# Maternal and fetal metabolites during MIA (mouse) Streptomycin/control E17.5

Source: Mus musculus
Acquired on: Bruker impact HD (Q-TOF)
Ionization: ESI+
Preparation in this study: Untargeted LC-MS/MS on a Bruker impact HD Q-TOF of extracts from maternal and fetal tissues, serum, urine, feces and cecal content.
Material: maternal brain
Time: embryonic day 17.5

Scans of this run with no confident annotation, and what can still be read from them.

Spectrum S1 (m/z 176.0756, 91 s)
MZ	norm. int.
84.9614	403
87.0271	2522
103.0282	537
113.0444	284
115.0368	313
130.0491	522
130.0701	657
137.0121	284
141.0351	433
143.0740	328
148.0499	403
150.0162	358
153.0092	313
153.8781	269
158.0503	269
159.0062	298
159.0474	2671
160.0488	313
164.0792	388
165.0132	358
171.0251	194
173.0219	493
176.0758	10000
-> Best ion formula, uncertain: C7H14NO2S+. A better scan would help confirm this.

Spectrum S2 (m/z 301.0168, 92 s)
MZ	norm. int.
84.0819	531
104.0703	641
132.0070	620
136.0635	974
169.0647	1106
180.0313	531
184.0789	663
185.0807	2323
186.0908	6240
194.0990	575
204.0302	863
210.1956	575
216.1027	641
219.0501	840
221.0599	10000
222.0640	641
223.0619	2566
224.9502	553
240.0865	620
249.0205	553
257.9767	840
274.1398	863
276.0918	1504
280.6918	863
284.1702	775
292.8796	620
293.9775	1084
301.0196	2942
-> Losses from the precursor: SO3 to 221.0599. Fragments with one fitting formula: 84.0819 C5H10N+.

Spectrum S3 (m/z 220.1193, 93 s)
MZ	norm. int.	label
85.0650	106
90.0558	2734	C3H8NO2+
91.0580	197
98.0223	375
102.0541	116
103.0760	173	C5H11O2+ (*C(O)C(C)(C)CO)
113.0260	221
113.0607	125	C6H9O2+
116.0322	231
124.0816	323
128.0340	120
142.0357	106
142.0893	188
156.0987	101
163.8043	159
184.0354	197
184.0598	318
184.0970	828	C9H14NO3+ (2 H2O lost)
185.0885	294
186.0833	154
187.0765	116
193.1141	173
194.9836	125
202.1084	1001	C9H16NO4+ (H2O lost)
203.1120	101
204.0704	149
210.0460	178
220.1196	10000	precursor
-> Likely pantothenic acid, CC(C)(CO)C(O)C(=O)NCCC(=O)O (C9H17NO5, [M+H]+). A better scan would help confirm this.
Possible structures for C9H17NO5 [M+H]+ (probability): pantothenic acid, CC(C)(CO)C(O)C(=O)NCCC(=O)O 86%; not listed 14%

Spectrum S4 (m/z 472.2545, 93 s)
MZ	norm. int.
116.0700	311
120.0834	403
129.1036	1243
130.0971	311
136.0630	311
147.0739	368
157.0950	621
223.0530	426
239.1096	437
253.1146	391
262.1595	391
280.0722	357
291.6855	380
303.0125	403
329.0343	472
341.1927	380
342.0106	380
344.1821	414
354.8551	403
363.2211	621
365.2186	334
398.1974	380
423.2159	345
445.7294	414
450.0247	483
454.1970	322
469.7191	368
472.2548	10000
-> Fragments with one fitting formula: 130.0971 C5H12N3O+, 129.1036 C6H13N2O+.

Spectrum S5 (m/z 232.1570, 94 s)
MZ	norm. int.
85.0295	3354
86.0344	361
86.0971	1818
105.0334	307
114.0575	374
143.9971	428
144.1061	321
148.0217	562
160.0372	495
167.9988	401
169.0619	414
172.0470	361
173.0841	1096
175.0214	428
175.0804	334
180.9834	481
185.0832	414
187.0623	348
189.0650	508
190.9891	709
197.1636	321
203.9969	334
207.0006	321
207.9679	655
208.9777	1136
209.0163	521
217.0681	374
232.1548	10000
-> Losses from the precursor: C3H9N to 173.0841. Fragments with one fitting formula: 86.0971 C5H12N+, 85.0295 C4H5O2+. Commonly read as 86.0971 (leucine or isoleucine immonium), though other structures fit.

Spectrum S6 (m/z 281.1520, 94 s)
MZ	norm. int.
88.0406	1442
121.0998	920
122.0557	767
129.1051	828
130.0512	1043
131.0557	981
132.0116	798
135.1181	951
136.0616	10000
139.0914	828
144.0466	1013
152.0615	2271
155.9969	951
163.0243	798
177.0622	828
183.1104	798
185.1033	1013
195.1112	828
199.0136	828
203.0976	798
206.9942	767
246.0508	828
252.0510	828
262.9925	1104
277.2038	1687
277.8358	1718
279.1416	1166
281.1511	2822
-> Fragments with one fitting formula: 135.1181 C10H15+, 130.0512 C5H8NO3+, 88.0406 C3H6NO2+.

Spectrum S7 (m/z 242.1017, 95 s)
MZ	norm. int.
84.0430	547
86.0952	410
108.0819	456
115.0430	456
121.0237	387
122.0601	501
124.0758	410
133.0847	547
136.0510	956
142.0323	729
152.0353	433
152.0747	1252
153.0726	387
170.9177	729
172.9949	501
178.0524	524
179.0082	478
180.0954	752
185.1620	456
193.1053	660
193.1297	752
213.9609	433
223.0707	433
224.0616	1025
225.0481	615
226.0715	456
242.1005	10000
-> Best ion formula, uncertain: C9H17NNaO5+. This ion alone may not settle the call.

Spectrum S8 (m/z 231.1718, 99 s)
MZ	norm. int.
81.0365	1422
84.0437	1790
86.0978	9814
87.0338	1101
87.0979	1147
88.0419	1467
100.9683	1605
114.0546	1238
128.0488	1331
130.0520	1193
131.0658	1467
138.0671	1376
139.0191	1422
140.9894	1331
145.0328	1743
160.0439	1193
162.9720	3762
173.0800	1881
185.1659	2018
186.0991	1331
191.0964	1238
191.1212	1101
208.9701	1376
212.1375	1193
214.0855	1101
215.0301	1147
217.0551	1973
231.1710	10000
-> Losses from the precursor: CH2O2 to 185.1659. Fragments with one fitting formula: 86.0978 C5H12N+. Commonly read as 86.0978 (leucine or isoleucine immonium), though other structures fit.

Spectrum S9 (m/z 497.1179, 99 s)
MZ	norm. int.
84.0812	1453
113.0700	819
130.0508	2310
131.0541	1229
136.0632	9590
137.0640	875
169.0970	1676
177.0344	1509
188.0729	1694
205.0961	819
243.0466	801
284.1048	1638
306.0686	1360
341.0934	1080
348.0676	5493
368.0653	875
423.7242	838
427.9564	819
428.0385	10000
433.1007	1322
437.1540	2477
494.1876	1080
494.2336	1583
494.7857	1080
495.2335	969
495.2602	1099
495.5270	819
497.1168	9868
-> Losses from the precursor: CH2O2 + H2O to 433.1007. Fragments with one fitting formula: 130.0508 C5H8NO3+, 84.0812 C5H10N+.

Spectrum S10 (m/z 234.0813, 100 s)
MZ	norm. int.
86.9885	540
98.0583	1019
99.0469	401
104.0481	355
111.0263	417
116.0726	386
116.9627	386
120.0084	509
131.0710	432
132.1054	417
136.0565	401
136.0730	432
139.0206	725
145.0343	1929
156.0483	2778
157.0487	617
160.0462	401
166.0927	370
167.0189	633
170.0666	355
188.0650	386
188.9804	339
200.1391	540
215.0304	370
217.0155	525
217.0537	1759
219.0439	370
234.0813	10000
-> Best ion formula, uncertain: C9H16NO4S+. This spectrum alone may not be enough to confirm it.

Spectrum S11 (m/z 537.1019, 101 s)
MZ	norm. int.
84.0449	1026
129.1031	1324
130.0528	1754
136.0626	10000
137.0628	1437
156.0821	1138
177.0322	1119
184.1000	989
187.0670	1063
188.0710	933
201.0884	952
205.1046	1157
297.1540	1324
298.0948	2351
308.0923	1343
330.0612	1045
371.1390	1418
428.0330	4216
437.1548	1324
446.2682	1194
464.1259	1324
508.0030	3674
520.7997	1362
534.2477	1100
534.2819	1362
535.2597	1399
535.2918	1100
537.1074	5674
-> Fragments with one fitting formula: 156.0821 C11H10N+, 84.0449 C4H6NO+.

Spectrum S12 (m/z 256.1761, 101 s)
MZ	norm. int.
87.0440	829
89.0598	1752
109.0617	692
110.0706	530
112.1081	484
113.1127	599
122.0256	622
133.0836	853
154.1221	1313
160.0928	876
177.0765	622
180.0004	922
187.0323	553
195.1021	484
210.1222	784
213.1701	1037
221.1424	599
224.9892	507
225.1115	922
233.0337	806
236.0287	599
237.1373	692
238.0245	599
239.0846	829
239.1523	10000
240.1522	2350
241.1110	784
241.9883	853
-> Losses from the precursor: HNCO to 213.1701.

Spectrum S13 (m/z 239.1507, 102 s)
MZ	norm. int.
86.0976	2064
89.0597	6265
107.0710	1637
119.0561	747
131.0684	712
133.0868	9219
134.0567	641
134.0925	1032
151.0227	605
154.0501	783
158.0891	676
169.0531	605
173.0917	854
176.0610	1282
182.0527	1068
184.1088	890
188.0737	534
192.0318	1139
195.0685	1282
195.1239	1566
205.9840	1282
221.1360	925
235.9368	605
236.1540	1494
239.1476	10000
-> Fragments with one fitting formula: 107.0710 C4H11O3+, 89.0597 C4H9O2+, 86.0976 C5H12N+. Commonly read as 89.0597 (polyethylene glycol unit), 86.0976 (leucine or isoleucine immonium), though other structures fit.

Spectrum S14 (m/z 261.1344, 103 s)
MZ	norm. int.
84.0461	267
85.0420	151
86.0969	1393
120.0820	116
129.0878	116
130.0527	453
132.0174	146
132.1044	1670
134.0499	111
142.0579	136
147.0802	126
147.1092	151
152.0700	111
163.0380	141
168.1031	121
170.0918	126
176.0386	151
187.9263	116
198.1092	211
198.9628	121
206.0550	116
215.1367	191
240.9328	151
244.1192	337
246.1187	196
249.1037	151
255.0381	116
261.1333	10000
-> Fragments with one fitting formula: 120.0820 C8H10N+, 86.0969 C5H12N+. Commonly read as 86.0969 (leucine or isoleucine immonium), though other structures fit.

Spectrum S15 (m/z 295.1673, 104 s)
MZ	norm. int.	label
86.0961	1832	C5H12N+
120.0816	328
136.0631	10000	C7H8N2O+•
137.0659	309
147.0632	348
182.0833	1346	C9H12NO3+
189.0763	315
195.1204	414
249.1623	433	C14H21N2O2+ (CH2O2 lost)
279.1429	414
295.1651	1675	precursor
-> Likely formula C15H22N2O4 ([M+H]+, ion C15H23N2O4+). A better scan would help confirm this.
